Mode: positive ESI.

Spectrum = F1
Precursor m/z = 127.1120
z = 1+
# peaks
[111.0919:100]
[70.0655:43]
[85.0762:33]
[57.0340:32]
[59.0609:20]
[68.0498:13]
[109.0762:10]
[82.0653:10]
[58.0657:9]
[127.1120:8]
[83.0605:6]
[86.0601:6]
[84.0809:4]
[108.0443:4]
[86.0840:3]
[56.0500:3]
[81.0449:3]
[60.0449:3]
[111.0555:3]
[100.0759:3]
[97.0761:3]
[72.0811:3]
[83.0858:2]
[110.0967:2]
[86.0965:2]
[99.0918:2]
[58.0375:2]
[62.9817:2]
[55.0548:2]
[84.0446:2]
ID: Fragments with one fitting formula: 111.0919 C6H11N2+, 85.0762 C4H9N2+, 83.0605 C4H7N2+, 82.0653 C5H8N+, 70.0655 C4H8N+, 68.0498 C4H6N+, 59.0609 C2H7N2+, 58.0657 C3H8N+, 57.0340 C3H5O+. RT 402 s.

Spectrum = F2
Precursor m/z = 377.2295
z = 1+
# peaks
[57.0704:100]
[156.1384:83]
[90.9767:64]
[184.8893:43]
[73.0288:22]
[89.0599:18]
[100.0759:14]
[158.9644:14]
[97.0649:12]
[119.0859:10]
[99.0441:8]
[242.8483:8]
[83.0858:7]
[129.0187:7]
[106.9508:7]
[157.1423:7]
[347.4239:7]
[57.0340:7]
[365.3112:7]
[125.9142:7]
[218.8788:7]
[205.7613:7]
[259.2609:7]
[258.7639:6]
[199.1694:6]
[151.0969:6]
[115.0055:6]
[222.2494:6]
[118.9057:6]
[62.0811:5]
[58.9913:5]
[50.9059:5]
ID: Fragments with one fitting formula: 156.1384 C9H18NO+, 151.0969 C6H15O4+, 129.0187 C5H5O4+, 119.0859 C9H11+, 100.0759 C5H10NO+, 99.0441 C5H7O2+, 97.0649 C6H9O+, 89.0599 C4H9O2+, 83.0858 C6H11+, 73.0288 C3H5O2+, 57.0704 C4H9+, 57.0340 C3H5O+. RT 409 s.

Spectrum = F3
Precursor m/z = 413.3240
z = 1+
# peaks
[413.3239:100] C22H46NaO5+ precursor
[119.0858:34] C9H11+
[90.9767:18]
[158.9642:5]
[64.9778:4]
[345.2379:4]
[344.3084:3]
[319.7466:3]
[226.9508:3]
[107.0856:3] C8H11+
[332.7580:2]
[86.0601:2]
[135.0807:2] C9H11O+
[237.1445:2]
[323.1693:2]
[71.0858:2] C5H11+
[83.8768:2]
[55.0213:2]
ID: Tentatively 2-[2-[2-(2-tetradecoxyethoxy)ethoxy]ethoxy]ethanol, CCCCCCCCCCCCCCOCCOCCOCCOCCO or a related isomer (C22H46O5, [M+Na]+). Another ion of the same compound would help confirm this. RT 399 s.

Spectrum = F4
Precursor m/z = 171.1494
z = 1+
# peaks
[100.1122:100] C6H14N+ loss of C3H5NO
[89.0711:50] C3H9N2O+ loss of C6H10
[171.1494:48] C9H19N2O+ precursor
[72.0447:28] C3H6NO+ loss of C6H13N
[149.9406:23]
[128.1437:15] C8H18N+ loss of HNCO
[130.0615:15]
[101.1156:10]
[109.1014:10] C8H13+ loss of CH6N2O
[131.9302:9]
[60.0448:8] C2H6NO+
[111.0806:8] C7H11O+ loss of C2H8N2
[86.0964:7] C5H12N+ loss of C4H7NO
[72.0811:7] C4H10N+ loss of C5H9NO
[55.0548:7] C4H7+
[125.0965:7] C8H13O+ loss of CH6N2
[95.0857:6] C7H11+ loss of C2H8N2O
[59.0609:6] C2H7N2+
[90.9034:6]
[83.0857:6] C6H11+ loss of C3H8N2O
[154.0870:6]
[67.0546:5] C5H7+
[71.0494:5] C4H7O+
[113.1073:5] C6H13N2+ loss of C3H6O
[74.0605:5] C3H8NO+ loss of C6H11N
[111.0920:4] C6H11N2+ loss of C3H8O
[99.1310:4]
[143.8737:4]
[102.0918:4]
[99.0927:4]
[58.0657:3]
[58.0109:3]
ID: Likely formula C9H18N2O ([M+H]+, ion C9H19N2O+). RT 400 s.
Structure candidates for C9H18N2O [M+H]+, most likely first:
- 2-amino-N-cyclohexylpropanamide, CC(N)C(=O)NC1CCCCC1 21%
- something else 79%

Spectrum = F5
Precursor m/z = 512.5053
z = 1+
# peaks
[256.2640:100] C16H34NO+
[283.2638:94] C18H35O2+
[512.5051:53] C32H66NO3+ precursor
[89.0599:28]
[257.2670:21]
[88.0758:18] C4H10NO+
[133.0863:14]
[102.0916:13] C5H12NO+
[57.0705:12] C4H9+
[70.0655:10] C4H8N+
[456.6798:9]
[109.1013:9] C8H13+
[142.9390:9]
[132.0943:8]
[90.9767:8]
[372.8667:7]
[71.0858:7] C5H11+
[78.8767:7]
[78.0436:6]
[81.0810:6]
[68.9115:6]
ID: Best ion formula, uncertain: C32H66NO3+. This scan alone may not settle the call. RT 410 s.

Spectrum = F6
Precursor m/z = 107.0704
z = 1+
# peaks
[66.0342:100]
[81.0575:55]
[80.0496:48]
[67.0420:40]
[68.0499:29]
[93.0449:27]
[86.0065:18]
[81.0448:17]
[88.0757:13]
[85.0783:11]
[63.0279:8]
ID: Unknown. RT 400 s.

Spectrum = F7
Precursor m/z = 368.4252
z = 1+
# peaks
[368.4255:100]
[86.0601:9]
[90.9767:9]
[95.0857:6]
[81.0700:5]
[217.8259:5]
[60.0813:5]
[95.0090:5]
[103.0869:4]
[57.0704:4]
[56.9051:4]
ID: Best ion formula, uncertain: C25H54N+. This scan alone may not settle the call. RT 405 s.

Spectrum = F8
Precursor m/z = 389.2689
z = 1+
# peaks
[149.0236:100] C8H5O3+
[184.8894:14]
[71.0859:13] C5H11+
[167.0341:12] C8H7O4+
[57.0704:9] C4H9+
[69.0703:8] C5H9+
[150.0269:6]
[252.8765:4]
[90.9768:3]
[89.0599:3]
[111.1171:2]
[185.8896:2]
[253.8768:1]
[133.0864:1]
[55.0548:1]
[195.1242:1]
[251.0466:1]
ID: Likely formula C24H36O4 ([M+H]+, ion C24H37O4+). RT 407 s.
Structure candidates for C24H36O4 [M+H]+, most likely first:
- 2-O-(2-cyclohexylethyl) 1-O-octyl benzene-1,2-dicarboxylate, CCCCCCCCOC(=O)c1ccccc1C(=O)OCCC1CCCCC1 14%
- CCCCC(CC)COC(=O)c1ccccc1C(=O)OCCC1CCCCC1 14%
- 2-O-(2-ethylcyclohexyl) 1-O-octyl benzene-1,2-dicarboxylate, CCCCCCCCOC(=O)c1ccccc1C(=O)OC1CCCCC1CC 5%
- something else 67%

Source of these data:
Acquired on: Q Exactive
Study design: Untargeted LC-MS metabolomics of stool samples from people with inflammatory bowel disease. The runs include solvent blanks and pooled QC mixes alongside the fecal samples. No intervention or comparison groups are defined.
Sample: run type: blank
Title: IBD Stool Samples Metabolomics
Keywords: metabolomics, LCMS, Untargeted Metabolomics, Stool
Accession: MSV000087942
